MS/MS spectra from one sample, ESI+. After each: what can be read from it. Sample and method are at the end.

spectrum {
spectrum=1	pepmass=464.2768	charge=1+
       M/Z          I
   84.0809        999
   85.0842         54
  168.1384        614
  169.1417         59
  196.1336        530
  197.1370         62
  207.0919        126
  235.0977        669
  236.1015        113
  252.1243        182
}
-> Likely CCCCC(=O)NC1(C(=O)NCc2ccc(-c3ccccc3-c3nn[nH]n3)cc2)CCCC1 (C25H30N6O2, [M+NH4]+). Class: Benzene and substituted derivatives. Estimated probability 0.74. RT = 249 s.
Chance of each structure for C25H30N6O2 [M+NH4]+: 0.74 CCCCC(=O)NC1(C(=O)NCc2ccc(-c3ccccc3-c3nn[nH]n3)cc2)CCCC1 | 0.26 none of these
Assigned peaks: 84.0809 = C5H10N+ | 168.1384 = C10H18NO+ from *C1(NC(=O)CCCC)CCCC1 | 196.1336 = C11H18NO2+ from *C(=O)C1(NC(=O)CCCC)CCCC1 | 207.0919 = C14H11N2+ | 235.0977 = C14H11N4+ from *Cc1ccc(-c2ccccc2-c2nn[nH]n2)cc1 | 252.1243 = C14H14N5+ from *NCc1ccc(-c2ccccc2-c2nn[nH]n2)cc1

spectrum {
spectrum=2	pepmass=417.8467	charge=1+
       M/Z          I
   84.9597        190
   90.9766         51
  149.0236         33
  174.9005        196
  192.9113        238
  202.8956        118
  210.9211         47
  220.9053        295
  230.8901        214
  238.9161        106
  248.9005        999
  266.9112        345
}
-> Likely inorganic or metal-containing ion. Estimated probability 0.80. RT = 505 s

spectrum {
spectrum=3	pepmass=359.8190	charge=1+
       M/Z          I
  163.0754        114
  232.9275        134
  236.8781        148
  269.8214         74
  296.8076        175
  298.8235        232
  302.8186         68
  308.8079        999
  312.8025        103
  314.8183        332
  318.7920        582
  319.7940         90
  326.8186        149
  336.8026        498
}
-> Likely inorganic or metal-containing ion. Estimated probability 0.80. RT = 505 s

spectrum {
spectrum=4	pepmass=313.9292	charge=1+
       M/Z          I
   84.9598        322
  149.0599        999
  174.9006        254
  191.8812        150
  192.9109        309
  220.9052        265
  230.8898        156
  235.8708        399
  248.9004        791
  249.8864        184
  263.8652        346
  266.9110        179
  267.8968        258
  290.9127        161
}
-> Likely inorganic or metal-containing ion. Estimated probability 0.80. RT = 518 s

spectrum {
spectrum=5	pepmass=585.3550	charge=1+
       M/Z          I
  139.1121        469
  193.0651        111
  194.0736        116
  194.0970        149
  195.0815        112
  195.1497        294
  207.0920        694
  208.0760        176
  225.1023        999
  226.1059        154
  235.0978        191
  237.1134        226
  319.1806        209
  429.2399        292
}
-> Small ions: 139.1121 C9H15O+. No formula scored well. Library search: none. RT = 309 s

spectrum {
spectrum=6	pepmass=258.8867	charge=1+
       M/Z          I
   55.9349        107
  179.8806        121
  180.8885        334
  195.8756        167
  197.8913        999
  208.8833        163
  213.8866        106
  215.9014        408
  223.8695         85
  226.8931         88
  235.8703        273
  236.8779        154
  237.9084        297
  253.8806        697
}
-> Likely inorganic or metal-containing ion. Estimated probability 0.80. RT = 510 s

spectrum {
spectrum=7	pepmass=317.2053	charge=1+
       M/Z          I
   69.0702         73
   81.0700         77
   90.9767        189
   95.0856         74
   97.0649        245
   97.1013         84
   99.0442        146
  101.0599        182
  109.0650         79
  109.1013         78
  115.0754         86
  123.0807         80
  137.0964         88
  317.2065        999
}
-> Small ions: 115.0754 C6H11O2+, 109.1013 C8H13+, 109.0650 C7H9O+, 101.0599 C5H9O2+, 99.0442 C5H7O2+, 97.1013 C7H13+, 97.0649 C6H9O+, 95.0856 C7H11+, 81.0700 C6H9+, 69.0702 C5H9+. No formula scored well. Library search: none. RT = 380 s

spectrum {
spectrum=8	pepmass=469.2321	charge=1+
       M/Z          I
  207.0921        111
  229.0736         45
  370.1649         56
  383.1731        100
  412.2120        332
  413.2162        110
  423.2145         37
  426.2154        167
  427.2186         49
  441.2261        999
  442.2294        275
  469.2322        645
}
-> Composition C25H30N6NaO2+; not identified further. RT = 249 s

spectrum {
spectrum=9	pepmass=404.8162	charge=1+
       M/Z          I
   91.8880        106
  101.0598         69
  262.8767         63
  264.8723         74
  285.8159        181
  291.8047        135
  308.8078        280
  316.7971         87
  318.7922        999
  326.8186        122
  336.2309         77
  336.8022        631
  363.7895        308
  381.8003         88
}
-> Likely inorganic or metal-containing ion. Estimated probability 0.80. RT = 506 s

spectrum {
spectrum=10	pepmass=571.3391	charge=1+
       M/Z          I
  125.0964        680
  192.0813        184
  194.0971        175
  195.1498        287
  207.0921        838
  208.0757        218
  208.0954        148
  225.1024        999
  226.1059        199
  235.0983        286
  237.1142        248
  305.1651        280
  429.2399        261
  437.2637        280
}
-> Small ions: 125.0964 C8H13O+. No formula scored well. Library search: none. RT = 295 s

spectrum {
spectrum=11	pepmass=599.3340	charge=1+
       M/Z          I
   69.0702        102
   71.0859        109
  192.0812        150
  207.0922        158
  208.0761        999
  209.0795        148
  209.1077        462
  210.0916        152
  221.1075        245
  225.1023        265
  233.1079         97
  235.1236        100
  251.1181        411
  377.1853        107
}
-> Tentative composition C34H43N6O4+. Estimated probability 0.63. RT = 278 s.
Assigned peaks: 69.0702 = C5H9+ | 71.0859 = C5H11+ | 192.0812 = C14H10N+ | 207.0922 = C14H11N2+ | 208.0761 = C14H10NO+ | 209.1077 = C14H13N2+ | 210.0916 = C14H12NO+ | 221.1075 = C15H13N2+ | 225.1023 = C14H13N2O+ | 233.1079 = C16H13N2+ | 235.1236 = C16H15N2+ | 251.1181 = C16H15N2O+

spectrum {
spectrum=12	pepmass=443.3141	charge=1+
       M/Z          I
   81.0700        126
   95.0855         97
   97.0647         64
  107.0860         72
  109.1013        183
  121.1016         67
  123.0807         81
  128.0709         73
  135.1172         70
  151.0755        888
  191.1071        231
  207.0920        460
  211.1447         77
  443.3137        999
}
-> Tentative composition C26H44NaO4+. This ion alone may not settle the call. Estimated probability 0.81. RT = 272 s.
Assigned peaks: 81.0700 = C6H9+ | 95.0855 = C7H11+ | 97.0647 = C6H9O+ | 107.0860 = C8H11+ | 109.1013 = C8H13+ | 121.1016 = C9H13+ | 123.0807 = C8H11O+ | 135.1172 = C10H15+ | 151.0755 = C9H11O2+ | 191.1071 = C12H15O2+ | 443.3137 = C26H44NaO4+ (precursor)

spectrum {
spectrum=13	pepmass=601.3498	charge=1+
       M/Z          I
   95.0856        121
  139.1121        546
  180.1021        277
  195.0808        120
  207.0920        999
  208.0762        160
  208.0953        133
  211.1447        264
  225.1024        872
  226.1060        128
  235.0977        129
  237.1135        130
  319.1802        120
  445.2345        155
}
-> Small ions: 139.1121 C9H15O+, 95.0856 C7H11+. No formula scored well. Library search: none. RT = 274 s

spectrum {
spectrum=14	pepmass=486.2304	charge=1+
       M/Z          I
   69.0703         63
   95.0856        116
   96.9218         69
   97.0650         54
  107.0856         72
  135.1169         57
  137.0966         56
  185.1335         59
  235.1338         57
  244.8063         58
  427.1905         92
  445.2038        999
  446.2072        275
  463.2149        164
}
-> Small ions: 137.0966 C9H13O+, 135.1169 C10H15+, 107.0856 C8H11+, 97.0650 C6H9O+, 95.0856 C7H11+, 69.0703 C5H9+. No formula scored well. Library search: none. RT = 283 s

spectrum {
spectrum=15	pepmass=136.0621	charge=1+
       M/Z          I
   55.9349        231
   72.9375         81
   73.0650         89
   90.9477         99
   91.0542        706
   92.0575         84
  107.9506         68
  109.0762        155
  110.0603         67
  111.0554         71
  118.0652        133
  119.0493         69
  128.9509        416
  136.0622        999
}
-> Tentative composition C5H6N5+. RT = 589 s

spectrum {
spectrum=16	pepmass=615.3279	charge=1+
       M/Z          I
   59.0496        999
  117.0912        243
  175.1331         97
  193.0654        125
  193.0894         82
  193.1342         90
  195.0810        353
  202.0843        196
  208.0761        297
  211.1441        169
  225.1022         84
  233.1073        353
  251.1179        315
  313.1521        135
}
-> Small ions: 117.0912 C6H13O2+, 59.0496 C3H7O+. Tentative formulas, best first: C33H47N2O9+ (score 0.31, explains 97%). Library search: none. RT = 270 s

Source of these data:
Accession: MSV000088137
